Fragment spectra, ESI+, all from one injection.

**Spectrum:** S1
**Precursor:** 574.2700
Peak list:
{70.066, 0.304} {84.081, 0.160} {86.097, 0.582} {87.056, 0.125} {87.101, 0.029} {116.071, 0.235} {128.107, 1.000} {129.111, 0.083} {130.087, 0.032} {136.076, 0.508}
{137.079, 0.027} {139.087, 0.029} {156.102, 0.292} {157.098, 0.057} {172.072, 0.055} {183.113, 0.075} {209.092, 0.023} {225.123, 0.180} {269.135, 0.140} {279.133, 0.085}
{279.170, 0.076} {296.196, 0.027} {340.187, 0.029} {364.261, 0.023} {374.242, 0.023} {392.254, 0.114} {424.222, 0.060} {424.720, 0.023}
Small ions: 172.072 C6H10N3O3+, 157.098 C7H13N2O2+, 116.071 C5H10NO2+, 87.056 C3H7N2O+, 86.097 C5H12N+, 84.081 C5H10N+, 70.066 C4H8N+. Commonly read as 86.097 (leucine or isoleucine immonium), 84.081 (lysine or pipecolate immonium), 70.066 (proline immonium), though other structures fit. RT 627 s.

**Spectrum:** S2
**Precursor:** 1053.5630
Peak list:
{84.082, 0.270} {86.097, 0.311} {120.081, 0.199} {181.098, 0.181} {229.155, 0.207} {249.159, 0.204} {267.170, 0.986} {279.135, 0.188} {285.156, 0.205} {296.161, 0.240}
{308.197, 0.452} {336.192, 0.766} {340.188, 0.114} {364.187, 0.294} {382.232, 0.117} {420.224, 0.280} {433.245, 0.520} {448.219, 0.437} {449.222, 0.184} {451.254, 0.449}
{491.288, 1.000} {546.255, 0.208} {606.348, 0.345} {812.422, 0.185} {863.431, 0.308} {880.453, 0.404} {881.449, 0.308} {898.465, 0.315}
[M+H]+ of C51H76N10O14; a weak lead is Nostopeptolide 1052, CCC(C)C(NC(C)=O)C(=O)NC1COC(=O)C2CCCN2C(=O)C(Cc2ccc(O)cc2)NC(=O)C(CC(N)=O)NC(=O)CNC(=O)C(CC(C)C)NC(=O)CC(=O)C(CC(C)C)NC(=O)C2CC(C)CN2C1=O or something close to it. Class: Peptidomimetics. Estimated probability 0.52. RT 629 s.
Peak formulas, by exact mass: 340.188 C16H26N3O5+ | 279.135 C14H19N2O4+ | 249.159 C10H17N8+ | 181.098 C9H13N2O2+ | 120.081 C8H10N+ | 86.097 C5H12N+ | 84.082 C5H10N+
Chance of each structure for C51H76N10O14 [M+H]+: 0.41 Nostopeptolide 1052, CCC(C)C(NC(C)=O)C(=O)NC1COC(=O)C2CCCN2C(=O)C(Cc2ccc(O)cc2)NC(=O)C(CC(N)=O)NC(=O)CNC(=O)C(CC(C)C)NC(=O)CC(=O)C(CC(C)C)NC(=O)C2CC(C)CN2C1=O | 0.59 other

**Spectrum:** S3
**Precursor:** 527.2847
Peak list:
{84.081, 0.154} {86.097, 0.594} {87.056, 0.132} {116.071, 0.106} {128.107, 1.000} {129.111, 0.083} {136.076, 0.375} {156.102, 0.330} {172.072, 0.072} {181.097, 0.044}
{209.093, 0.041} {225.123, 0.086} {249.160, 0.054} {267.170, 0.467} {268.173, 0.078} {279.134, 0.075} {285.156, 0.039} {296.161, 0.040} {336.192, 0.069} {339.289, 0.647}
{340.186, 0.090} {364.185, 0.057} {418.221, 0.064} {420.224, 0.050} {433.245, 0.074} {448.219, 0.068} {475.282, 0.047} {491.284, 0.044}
Small ions: 172.072 C6H10N3O3+, 116.071 C5H10NO2+, 87.056 C3H7N2O+, 86.097 C5H12N+, 84.081 C5H10N+. Commonly read as 86.097 (leucine or isoleucine immonium), 84.081 (lysine or pipecolate immonium), though other structures fit. RT 630 s.

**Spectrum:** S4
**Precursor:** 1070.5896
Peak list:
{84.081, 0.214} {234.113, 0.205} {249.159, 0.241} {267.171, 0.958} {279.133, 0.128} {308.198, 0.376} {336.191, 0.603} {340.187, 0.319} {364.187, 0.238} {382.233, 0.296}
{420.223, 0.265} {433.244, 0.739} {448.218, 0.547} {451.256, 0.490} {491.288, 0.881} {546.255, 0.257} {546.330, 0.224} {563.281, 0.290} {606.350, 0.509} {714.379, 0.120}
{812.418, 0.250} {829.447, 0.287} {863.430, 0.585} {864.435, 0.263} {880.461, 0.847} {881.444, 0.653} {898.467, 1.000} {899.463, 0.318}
[M+NH4]+ of C51H76N10O14; a weak lead is Nostopeptolide 1052, CCC(C)C(NC(C)=O)C(=O)NC1COC(=O)C2CCCN2C(=O)C(Cc2ccc(O)cc2)NC(=O)C(CC(N)=O)NC(=O)CNC(=O)C(CC(C)C)NC(=O)CC(=O)C(CC(C)C)NC(=O)C2CC(C)CN2C1=O or something close to it. Estimated probability 0.52. RT 630 s.
Peak formulas, by exact mass: 812.418 C35H58N9O13+ | 308.198 C16H26N3O3+ | 279.133 C10H15N8O2+ | 267.171 C14H23N2O3+ | 234.113 C13H16NO3+ | 84.081 C5H10N+
Chance of each structure for C51H76N10O14 [M+NH4]+: 0.18 Nostopeptolide 1052, CCC(C)C(NC(C)=O)C(=O)NC1COC(=O)C2CCCN2C(=O)C(Cc2ccc(O)cc2)NC(=O)C(CC(N)=O)NC(=O)CNC(=O)C(CC(C)C)NC(=O)CC(=O)C(CC(C)C)NC(=O)C2CC(C)CN2C1=O | 0.82 other

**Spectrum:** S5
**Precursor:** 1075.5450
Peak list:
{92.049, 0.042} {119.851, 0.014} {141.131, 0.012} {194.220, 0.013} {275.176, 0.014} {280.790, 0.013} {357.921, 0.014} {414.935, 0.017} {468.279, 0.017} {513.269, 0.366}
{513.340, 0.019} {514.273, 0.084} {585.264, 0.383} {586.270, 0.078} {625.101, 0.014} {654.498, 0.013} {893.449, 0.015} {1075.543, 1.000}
Ion formula probably C51H76N10NaO14+. Another ion of the same compound would help confirm this. RT 630 s.

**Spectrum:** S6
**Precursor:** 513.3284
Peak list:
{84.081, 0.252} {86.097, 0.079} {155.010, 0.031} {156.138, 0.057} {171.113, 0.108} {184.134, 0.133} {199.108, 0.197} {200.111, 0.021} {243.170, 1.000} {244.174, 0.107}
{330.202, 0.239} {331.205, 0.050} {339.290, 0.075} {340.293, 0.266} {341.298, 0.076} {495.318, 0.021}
Small ions: 86.097 C5H12N+, 84.081 C5H10N+. Commonly read as 84.081 (lysine or pipecolate immonium), though other structures fit. RT 631 s.

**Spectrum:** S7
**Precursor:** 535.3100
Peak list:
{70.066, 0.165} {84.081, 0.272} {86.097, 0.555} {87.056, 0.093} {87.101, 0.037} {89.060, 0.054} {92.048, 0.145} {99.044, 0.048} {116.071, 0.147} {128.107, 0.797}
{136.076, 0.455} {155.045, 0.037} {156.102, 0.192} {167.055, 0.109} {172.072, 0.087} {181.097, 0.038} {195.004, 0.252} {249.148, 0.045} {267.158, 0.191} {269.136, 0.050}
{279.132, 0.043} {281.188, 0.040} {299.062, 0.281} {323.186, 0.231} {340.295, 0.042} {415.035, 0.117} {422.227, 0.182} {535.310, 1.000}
Small ions: 172.072 C6H10N3O3+, 116.071 C5H10NO2+, 99.044 C5H7O2+, 89.060 C4H9O2+, 87.056 C3H7N2O+, 86.097 C5H12N+, 84.081 C5H10N+, 70.066 C4H8N+. Commonly read as 86.097 (leucine or isoleucine immonium), 84.081 (lysine or pipecolate immonium), 70.066 (proline immonium), though other structures fit. RT 631 s.

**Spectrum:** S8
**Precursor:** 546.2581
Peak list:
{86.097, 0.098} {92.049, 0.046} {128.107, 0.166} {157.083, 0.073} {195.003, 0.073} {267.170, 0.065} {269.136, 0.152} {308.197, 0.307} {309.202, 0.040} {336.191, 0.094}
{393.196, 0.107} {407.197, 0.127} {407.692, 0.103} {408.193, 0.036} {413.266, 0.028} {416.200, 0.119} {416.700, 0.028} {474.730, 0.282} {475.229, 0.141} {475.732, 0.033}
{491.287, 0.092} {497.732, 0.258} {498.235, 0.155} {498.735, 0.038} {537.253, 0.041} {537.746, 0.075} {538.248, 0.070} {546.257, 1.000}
Small ions: 86.097 C5H12N+. Commonly read as 86.097 (leucine or isoleucine immonium), though other structures fit. RT 635 s.

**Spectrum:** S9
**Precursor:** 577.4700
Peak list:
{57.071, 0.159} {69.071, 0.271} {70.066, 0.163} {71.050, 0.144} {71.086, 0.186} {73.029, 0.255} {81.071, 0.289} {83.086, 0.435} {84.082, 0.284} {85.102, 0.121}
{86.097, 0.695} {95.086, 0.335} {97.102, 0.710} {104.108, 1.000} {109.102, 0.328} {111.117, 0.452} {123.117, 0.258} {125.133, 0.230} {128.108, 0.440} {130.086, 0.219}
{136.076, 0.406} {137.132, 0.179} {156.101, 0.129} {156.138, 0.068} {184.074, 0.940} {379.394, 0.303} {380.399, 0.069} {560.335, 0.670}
Small ions: 137.132 C10H17+, 128.108 C7H14NO+, 125.133 C9H17+, 123.117 C9H15+, 111.117 C8H15+, 109.102 C8H13+, 104.108 C5H14NO+, 97.102 C7H13+, 95.086 C7H11+, 86.097 C5H12N+, 85.102 C6H13+, 84.082 C5H10N+, 83.086 C6H11+, 81.071 C6H9+, 73.029 C3H5O2+, 71.086 C5H11+, 71.050 C4H7O+, 70.066 C4H8N+, 69.071 C5H9+, 57.071 C4H9+. Commonly read as 104.108 (choline), 84.082 (lysine or pipecolate immonium), 70.066 (proline immonium), though other structures fit. RT 636 s.

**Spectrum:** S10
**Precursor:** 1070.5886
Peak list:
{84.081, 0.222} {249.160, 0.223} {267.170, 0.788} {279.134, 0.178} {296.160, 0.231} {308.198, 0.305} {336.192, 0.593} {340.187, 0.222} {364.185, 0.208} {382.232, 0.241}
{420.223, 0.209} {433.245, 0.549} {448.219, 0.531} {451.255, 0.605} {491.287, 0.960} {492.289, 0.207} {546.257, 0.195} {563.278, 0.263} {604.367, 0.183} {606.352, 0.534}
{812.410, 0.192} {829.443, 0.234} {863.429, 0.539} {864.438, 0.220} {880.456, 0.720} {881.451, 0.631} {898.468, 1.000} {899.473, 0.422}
[M+NH4]+ of C51H76N10O14; a weak lead is Nostopeptolide 1052, CCC(C)C(NC(C)=O)C(=O)NC1COC(=O)C2CCCN2C(=O)C(Cc2ccc(O)cc2)NC(=O)C(CC(N)=O)NC(=O)CNC(=O)C(CC(C)C)NC(=O)CC(=O)C(CC(C)C)NC(=O)C2CC(C)CN2C1=O or something close to it. Estimated probability 0.52. RT 637 s.
Peak formulas, by exact mass: 308.198 C16H26N3O3+ | 249.160 C14H21N2O2+ | 84.081 C5H10N+
Chance of each structure for C51H76N10O14 [M+NH4]+: 0.18 Nostopeptolide 1052, CCC(C)C(NC(C)=O)C(=O)NC1COC(=O)C2CCCN2C(=O)C(Cc2ccc(O)cc2)NC(=O)C(CC(N)=O)NC(=O)CNC(=O)C(CC(C)C)NC(=O)CC(=O)C(CC(C)C)NC(=O)C2CC(C)CN2C1=O | 0.82 other

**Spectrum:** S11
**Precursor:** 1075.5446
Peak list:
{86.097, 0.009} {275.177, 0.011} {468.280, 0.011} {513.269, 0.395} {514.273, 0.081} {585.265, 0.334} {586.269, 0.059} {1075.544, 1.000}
Ion formula probably C51H76N10NaO14+. Another ion of the same compound would help confirm this. RT 637 s.

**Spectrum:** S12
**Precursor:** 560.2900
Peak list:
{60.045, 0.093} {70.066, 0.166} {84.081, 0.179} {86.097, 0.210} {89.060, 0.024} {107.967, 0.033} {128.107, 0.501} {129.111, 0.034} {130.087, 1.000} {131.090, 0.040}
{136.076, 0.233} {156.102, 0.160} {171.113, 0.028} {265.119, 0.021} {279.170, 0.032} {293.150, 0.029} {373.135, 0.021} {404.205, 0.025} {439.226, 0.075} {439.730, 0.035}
Small ions: 86.097 C5H12N+, 84.081 C5H10N+, 70.066 C4H8N+, 60.045 C2H6NO+. Commonly read as 86.097 (leucine or isoleucine immonium), 84.081 (lysine or pipecolate immonium), 70.066 (proline immonium), though other structures fit. Candidate ion formulas, none certain: C27H46NO9S+, score 0.19. RT 642 s.

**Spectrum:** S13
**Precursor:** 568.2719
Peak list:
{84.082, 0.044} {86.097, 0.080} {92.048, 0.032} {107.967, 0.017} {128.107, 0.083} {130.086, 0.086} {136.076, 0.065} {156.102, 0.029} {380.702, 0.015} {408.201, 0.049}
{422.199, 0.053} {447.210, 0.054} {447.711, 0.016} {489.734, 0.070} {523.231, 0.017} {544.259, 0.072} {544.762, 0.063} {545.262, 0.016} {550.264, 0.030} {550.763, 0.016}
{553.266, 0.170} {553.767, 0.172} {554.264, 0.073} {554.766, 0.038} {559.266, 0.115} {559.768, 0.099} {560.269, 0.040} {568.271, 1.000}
Losses from the precursor: H2O to 550.264. Small ions: 86.097 C5H12N+, 84.082 C5H10N+. Commonly read as 86.097 (leucine or isoleucine immonium), 84.082 (lysine or pipecolate immonium), though other structures fit. RT 643 s.

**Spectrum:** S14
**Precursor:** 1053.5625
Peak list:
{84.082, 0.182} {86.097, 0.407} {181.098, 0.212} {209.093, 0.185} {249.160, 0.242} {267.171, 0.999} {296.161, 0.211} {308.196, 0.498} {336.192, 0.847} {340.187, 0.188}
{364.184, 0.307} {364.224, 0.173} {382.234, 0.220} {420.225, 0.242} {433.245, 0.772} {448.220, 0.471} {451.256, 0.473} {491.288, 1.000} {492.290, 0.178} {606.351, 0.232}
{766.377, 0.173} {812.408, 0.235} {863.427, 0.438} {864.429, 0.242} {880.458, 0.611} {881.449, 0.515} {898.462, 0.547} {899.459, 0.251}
[M+H]+ of C51H76N10O14; a weak lead is Nostopeptolide 1052, CCC(C)C(NC(C)=O)C(=O)NC1COC(=O)C2CCCN2C(=O)C(Cc2ccc(O)cc2)NC(=O)C(CC(N)=O)NC(=O)CNC(=O)C(CC(C)C)NC(=O)CC(=O)C(CC(C)C)NC(=O)C2CC(C)CN2C1=O or something close to it. Class: Peptidomimetics. Estimated probability 0.52. RT 644 s.
Peak formulas, by exact mass: 880.458 C43H62N9O11+ | 308.196 C12H22N9O+ | 267.171 C14H23N2O3+ | 249.160 C14H21N2O2+ | 209.093 C10H13N2O3+ | 181.098 C9H13N2O2+ | 86.097 C5H12N+ | 84.082 C5H10N+
Chance of each structure for C51H76N10O14 [M+H]+: 0.41 Nostopeptolide 1052, CCC(C)C(NC(C)=O)C(=O)NC1COC(=O)C2CCCN2C(=O)C(Cc2ccc(O)cc2)NC(=O)C(CC(N)=O)NC(=O)CNC(=O)C(CC(C)C)NC(=O)CC(=O)C(CC(C)C)NC(=O)C2CC(C)CN2C1=O | 0.59 other

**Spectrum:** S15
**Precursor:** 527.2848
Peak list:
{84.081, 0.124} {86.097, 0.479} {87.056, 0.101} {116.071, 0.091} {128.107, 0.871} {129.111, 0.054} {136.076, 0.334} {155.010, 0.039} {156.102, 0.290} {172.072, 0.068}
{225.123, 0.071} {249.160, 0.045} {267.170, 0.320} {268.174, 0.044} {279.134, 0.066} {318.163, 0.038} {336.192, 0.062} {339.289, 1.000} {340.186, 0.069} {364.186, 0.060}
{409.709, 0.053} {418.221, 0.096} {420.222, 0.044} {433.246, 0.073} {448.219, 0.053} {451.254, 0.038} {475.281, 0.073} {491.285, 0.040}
Small ions: 172.072 C6H10N3O3+, 116.071 C5H10NO2+, 87.056 C3H7N2O+, 86.097 C5H12N+, 84.081 C5H10N+. Commonly read as 86.097 (leucine or isoleucine immonium), though other structures fit. RT 644 s.

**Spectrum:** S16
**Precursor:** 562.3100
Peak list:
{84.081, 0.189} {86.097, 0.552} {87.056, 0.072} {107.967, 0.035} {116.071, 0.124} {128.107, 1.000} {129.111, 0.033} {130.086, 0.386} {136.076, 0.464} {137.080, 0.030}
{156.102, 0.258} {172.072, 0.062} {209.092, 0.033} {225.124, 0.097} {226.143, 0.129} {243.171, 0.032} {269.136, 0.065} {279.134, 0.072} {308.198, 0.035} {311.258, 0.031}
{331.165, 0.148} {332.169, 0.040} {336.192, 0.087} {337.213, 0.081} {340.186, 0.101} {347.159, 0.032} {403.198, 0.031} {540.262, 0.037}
Small ions: 172.072 C6H10N3O3+, 116.071 C5H10NO2+, 87.056 C3H7N2O+, 86.097 C5H12N+, 84.081 C5H10N+. Commonly read as 86.097 (leucine or isoleucine immonium), 84.081 (lysine or pipecolate immonium), though other structures fit. RT 646 s.

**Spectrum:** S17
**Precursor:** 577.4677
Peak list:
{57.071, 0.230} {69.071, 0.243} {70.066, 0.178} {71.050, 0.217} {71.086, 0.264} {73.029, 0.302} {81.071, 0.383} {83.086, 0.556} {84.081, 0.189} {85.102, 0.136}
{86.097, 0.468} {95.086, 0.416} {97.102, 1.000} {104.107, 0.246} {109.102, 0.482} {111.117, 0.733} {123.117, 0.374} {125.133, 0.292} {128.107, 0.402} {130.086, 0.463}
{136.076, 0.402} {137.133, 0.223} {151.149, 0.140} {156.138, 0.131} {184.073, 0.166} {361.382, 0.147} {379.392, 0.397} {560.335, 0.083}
Small ions: 151.149 C11H19+, 137.133 C10H17+, 125.133 C9H17+, 123.117 C9H15+, 111.117 C8H15+, 109.102 C8H13+, 104.107 C5H14NO+, 97.102 C7H13+, 95.086 C7H11+, 86.097 C5H12N+, 85.102 C6H13+, 84.081 C5H10N+, 83.086 C6H11+, 81.071 C6H9+, 73.029 C3H5O2+, 71.086 C5H11+, 71.050 C4H7O+, 70.066 C4H8N+, 69.071 C5H9+, 57.071 C4H9+. Commonly read as 104.107 (choline), 84.081 (lysine or pipecolate immonium), 70.066 (proline immonium), though other structures fit. RT 646 s.

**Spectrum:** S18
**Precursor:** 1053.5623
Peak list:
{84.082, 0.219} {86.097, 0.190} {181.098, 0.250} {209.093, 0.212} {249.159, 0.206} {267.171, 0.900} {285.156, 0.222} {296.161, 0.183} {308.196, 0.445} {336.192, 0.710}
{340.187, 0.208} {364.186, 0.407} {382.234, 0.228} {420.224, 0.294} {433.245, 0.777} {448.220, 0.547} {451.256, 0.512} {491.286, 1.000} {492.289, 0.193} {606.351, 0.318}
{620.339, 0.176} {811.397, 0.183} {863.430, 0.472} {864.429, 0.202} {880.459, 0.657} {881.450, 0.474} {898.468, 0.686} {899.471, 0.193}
[M+H]+ of C51H76N10O14; a weak lead is Nostopeptolide 1052, CCC(C)C(NC(C)=O)C(=O)NC1COC(=O)C2CCCN2C(=O)C(Cc2ccc(O)cc2)NC(=O)C(CC(N)=O)NC(=O)CNC(=O)C(CC(C)C)NC(=O)CC(=O)C(CC(C)C)NC(=O)C2CC(C)CN2C1=O or something close to it. Class: Peptidomimetics. Estimated probability 0.52. RT 652 s.
Peak formulas, by exact mass: 308.196 C12H22N9O+ | 296.161 C14H22N3O4+ | 267.171 C14H23N2O3+ | 209.093 C10H13N2O3+ | 181.098 C9H13N2O2+ | 86.097 C5H12N+ | 84.082 C5H10N+
Chance of each structure for C51H76N10O14 [M+H]+: 0.41 Nostopeptolide 1052, CCC(C)C(NC(C)=O)C(=O)NC1COC(=O)C2CCCN2C(=O)C(Cc2ccc(O)cc2)NC(=O)C(CC(N)=O)NC(=O)CNC(=O)C(CC(C)C)NC(=O)CC(=O)C(CC(C)C)NC(=O)C2CC(C)CN2C1=O | 0.59 other

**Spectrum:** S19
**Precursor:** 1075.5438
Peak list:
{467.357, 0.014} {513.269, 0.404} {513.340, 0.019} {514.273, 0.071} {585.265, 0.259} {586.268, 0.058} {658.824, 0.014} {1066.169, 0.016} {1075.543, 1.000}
[M+Na]+ of C51H76N10O14; a weak lead is Nostopeptolide 1052, CCC(C)C(NC(C)=O)C(=O)NC1COC(=O)C2CCCN2C(=O)C(Cc2ccc(O)cc2)NC(=O)C(CC(N)=O)NC(=O)CNC(=O)C(CC(C)C)NC(=O)CC(=O)C(CC(C)C)NC(=O)C2CC(C)CN2C1=O or something close to it. Class: Peptidomimetics. Another ion of the same compound would help confirm this. Estimated probability 0.52. RT 652 s.

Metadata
Source: Nostoc punctiforme
Instrument: Q Exactive
Preparation in this study: Colonies and surrounding agar extracted; analysed by UPLC-MS on a Q Exactive.
Run details: strain: ATCC 29133 (PCC 73102); genotype: wild type; extract: colony and surrounding agar
Title: Nostoc punctiforme ATCC 29133
MassIVE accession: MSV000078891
